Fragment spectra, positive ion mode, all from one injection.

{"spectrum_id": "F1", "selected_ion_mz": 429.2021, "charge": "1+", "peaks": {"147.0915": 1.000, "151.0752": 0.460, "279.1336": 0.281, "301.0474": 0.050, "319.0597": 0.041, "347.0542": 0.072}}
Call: Tentative formulas, best first: C23H29N2O6+ (score 0.59, explains 73%). If right, neutral C23H28N2O6, [M+H]+. Under C23H29N2O6+: assigned ions: 301.0474 C14H9N2O6+, 279.1336 C14H19N2O4+, 151.0752 C9H11O2+, 147.0915 C9H11N2+. Retention time: 3.6 min.

{"spectrum_id": "F2", "selected_ion_mz": 641.4940, "charge": "1+", "peaks": {"84.0813": [0.154, "C5H10N+"], "98.0968": [0.065, "C6H12N+"], "102.0917": [0.050, "C5H12NO+"], "124.1122": [0.126, "C8H14N+"], "126.1277": [0.045, "C8H16N+"], "142.1225": [0.631, "C8H16NO+"], "144.1387": 0.031, "160.1329": [0.126, "C8H18NO2+"], "200.1646": [0.080, "C11H22NO2+"], "218.1748": [0.686, "C11H24NO3+"], "258.2060": [0.142, "C14H28NO3+"], "267.1099": [0.127, "C13H17NO5+•"], "276.2166": [1.000, "C14H30NO4+"], "316.2463": 0.071, "334.2583": [0.783, "C17H36NO5+"], "392.3002": [0.741, "C20H42NO6+"], "450.3420": [0.310, "C23H48NO7+"], "641.4941": [0.920, "C32H69N2O10+ (precursor)"]}}
Call: Best ion formula, uncertain: C32H69N2O10+. Retention time: 3.7 min.

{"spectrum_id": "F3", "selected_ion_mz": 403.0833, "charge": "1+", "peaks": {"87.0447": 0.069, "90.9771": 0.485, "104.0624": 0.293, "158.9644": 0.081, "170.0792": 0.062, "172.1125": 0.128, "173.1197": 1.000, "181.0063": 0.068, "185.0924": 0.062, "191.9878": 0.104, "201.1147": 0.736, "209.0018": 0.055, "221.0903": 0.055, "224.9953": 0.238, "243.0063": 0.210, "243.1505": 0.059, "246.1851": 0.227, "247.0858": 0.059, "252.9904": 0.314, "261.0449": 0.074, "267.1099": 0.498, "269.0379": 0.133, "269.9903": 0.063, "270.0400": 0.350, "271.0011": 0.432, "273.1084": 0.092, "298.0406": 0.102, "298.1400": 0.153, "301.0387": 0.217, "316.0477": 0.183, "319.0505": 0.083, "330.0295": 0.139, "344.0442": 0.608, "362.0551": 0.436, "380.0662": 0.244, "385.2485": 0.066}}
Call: Fragments with one fitting formula: 172.1125 C12H14N+, 87.0447 C4H7O2+. Retention time: 3.7 min.

{"spectrum_id": "F4", "selected_ion_mz": 265.0973, "charge": "1+", "peaks": {"118.0323": 0.031, "122.0714": 0.008, "146.0632": 0.111, "185.0708": [0.005, "C11H9N2O+ (C5H4O lost)"], "206.0836": [0.104, "C14H10N2+•"], "207.0914": [0.023, "C14H11N2+ (C2H2O2 lost)"], "219.0915": [0.016, "C15H11N2+ (CH2O2 lost)"], "235.0866": [0.013, "C15H11N2O+ (CH2O lost)"], "247.0863": [0.089, "C16H11N2O+ (H2O lost)"], "265.0968": [1.000, "C16H13N2O2+ (precursor)"]}}
Call: Best ion formula, uncertain: C16H13N2O2+. Retention time: 3.7 min.

{"spectrum_id": "F5", "selected_ion_mz": 344.1703, "charge": "1+", "peaks": {"89.0602": [0.138, "C4H9O2+"], "98.9846": 0.455, "149.0233": [1.000, "C8H5O3+"], "174.9921": 0.158, "193.0494": 0.624, "226.1226": [0.096, "C15H16NO+"], "227.1307": 0.059, "237.0755": 0.098, "248.0965": 0.078, "250.0915": [0.078, "C9H16NO7+ (C7H10 lost)"], "250.9999": 0.076, "281.1018": [0.254, "C14H17O6+ (C2H9NO lost)"]}}
Call: Best ion formula, uncertain: C16H26NO7+. Retention time: 3.7 min.

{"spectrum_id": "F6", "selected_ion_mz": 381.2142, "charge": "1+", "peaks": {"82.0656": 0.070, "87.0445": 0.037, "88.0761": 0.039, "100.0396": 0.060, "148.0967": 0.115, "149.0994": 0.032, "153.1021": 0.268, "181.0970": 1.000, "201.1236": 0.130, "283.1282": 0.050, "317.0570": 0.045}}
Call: Fragments with one fitting formula: 148.0967 C6H14NO3+, 100.0396 C4H6NO2+, 82.0656 C5H8N+. Retention time: 3.7 min.

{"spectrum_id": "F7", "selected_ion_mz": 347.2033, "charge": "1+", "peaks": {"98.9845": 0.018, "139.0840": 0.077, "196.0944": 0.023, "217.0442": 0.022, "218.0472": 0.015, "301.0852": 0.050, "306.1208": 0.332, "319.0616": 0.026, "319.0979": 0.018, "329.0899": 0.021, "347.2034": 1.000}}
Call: Best ion formula, uncertain: C15H32NaO7+. Another ion of the same compound would help confirm this. Retention time: 3.8 min.

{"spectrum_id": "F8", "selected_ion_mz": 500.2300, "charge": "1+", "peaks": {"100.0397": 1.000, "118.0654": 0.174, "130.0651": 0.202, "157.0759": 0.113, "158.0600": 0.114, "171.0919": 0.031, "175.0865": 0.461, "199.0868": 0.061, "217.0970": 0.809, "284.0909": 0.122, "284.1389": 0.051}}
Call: Fragments with one fitting formula: 157.0759 C10H9N2+, 130.0651 C9H8N+, 118.0654 C8H8N+, 100.0397 C4H6NO2+. Retention time: 3.8 min.

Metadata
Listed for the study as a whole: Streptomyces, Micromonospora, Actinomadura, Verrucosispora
MS platform: Q Exactive
Preparation in this study: Strains grown 7 days in medium A1 at 30 C, broth extracted with EtOAc, dissolved in MeOH at 2 mg/mL; Vanquish UHPLC, Kinetex C18 column, Q Exactive positive mode DDA.
Run details: time: 7 days; extract: ethyl acetate; strain: PTE-023; material: bacterial culture crude extract; method: Q Exactive, C18, positive mode; medium: medium A1
Project: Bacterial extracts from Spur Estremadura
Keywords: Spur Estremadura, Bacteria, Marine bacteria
